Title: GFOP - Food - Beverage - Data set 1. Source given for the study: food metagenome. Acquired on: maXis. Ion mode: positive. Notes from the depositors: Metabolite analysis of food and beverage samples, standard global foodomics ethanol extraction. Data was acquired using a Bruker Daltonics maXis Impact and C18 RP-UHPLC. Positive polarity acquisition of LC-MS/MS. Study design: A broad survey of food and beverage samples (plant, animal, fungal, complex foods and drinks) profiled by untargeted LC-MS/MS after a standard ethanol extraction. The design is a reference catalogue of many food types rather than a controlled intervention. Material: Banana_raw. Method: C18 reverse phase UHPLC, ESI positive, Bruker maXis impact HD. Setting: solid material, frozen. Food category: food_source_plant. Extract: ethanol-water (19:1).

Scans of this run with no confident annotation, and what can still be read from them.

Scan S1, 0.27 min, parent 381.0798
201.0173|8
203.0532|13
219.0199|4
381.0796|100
Neutral losses: C6H12O6 to 201.0173. Main product ions: 203.0532 C6H12NaO6+, 201.0173 C9H6NaO4+. Best ion formula, uncertain: C15H18NaO10+. (p = 0.86)

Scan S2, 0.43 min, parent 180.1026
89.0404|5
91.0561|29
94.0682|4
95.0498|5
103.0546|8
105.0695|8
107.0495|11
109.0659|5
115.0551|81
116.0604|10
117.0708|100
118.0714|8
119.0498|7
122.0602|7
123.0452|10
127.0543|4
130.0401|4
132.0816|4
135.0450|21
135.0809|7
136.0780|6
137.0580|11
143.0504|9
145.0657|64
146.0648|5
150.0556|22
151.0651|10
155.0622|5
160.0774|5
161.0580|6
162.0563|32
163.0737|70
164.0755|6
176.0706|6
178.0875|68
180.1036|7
Neutral losses: H2O + NH3 to 145.0657, C2H7N to 135.0450. Assigned ions: 150.0556 C8H8NO2+, 145.0657 C10H9O+, 117.0708 C9H9+, 115.0551 C9H7+. [M+H]+ of C10H13NO2; best candidate, uncertain: Salsolinol, CC1NCCc2cc(O)c(O)cc21. Class: Tetrahydroisoquinolines. (p = 0.53).
Ranked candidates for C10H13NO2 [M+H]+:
- 0.53 Salsolinol, CC1NCCc2cc(O)c(O)cc21
- 0.04 2,3-dimethyl-2,3-dihydro-1H-indole-5,6-diol, CC1Nc2cc(O)c(O)cc2C1C
- 0.43 not listed

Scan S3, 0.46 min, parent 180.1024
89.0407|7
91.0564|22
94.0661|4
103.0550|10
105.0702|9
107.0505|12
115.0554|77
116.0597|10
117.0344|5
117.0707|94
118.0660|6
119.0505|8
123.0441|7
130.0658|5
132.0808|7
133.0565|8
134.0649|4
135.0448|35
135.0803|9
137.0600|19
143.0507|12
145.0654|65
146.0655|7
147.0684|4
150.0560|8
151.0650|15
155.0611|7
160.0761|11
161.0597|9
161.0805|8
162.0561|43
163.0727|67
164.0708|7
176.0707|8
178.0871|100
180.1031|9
Neutral losses: H2O + NH3 to 145.0654, C2H7N to 135.0448. Main product ions: 145.0654 C10H9O+, 137.0600 C8H9O2+, 135.0448 C8H7O2+, 117.0707 C9H9+, 115.0554 C9H7+, 107.0505 C7H7O+. Composition C10H14NO2+; not identified further. Class: Tetrahydroisoquinolines. (p = 1.00)
